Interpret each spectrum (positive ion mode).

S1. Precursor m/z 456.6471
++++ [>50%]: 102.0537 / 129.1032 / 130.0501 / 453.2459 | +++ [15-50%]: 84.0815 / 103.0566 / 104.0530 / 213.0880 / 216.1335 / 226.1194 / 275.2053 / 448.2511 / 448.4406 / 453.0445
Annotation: Low-mass fragments fit 130.0501 C5H8NO3+, 84.0815 C5H10N+. Often a marker: 84.0815 (lysine or pipecolate immonium); isomers are possible. Formula: undetermined. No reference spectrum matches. Retention time: 2.2 min.

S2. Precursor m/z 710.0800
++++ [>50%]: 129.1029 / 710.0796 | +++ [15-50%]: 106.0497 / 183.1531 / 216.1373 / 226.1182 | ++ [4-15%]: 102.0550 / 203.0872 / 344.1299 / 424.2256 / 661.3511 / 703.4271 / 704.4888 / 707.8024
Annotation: Low-mass fragments fit 129.1029 C6H13N2O+, 106.0497 C3H8NO3+, 102.0550 C4H8NO2+. Formula: undetermined. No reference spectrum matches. Retention time: 2.4 min.

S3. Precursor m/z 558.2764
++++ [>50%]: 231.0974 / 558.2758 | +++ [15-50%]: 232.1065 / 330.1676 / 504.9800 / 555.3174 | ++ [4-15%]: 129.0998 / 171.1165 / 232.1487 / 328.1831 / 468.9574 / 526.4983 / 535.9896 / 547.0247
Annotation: Low-mass fragments fit 171.1165 C13H15+. Tentative formulas, best first: C31H39F3N3OS+ (54% of fragment height). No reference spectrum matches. Retention time: 2.0 min.

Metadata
Organism: Mus musculus
Acquired on: maXis
Preparation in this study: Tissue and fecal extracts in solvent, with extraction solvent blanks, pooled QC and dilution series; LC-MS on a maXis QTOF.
Material: small intestine
Treatment: saline control
Data set: CalTech murine model autism study
MassIVE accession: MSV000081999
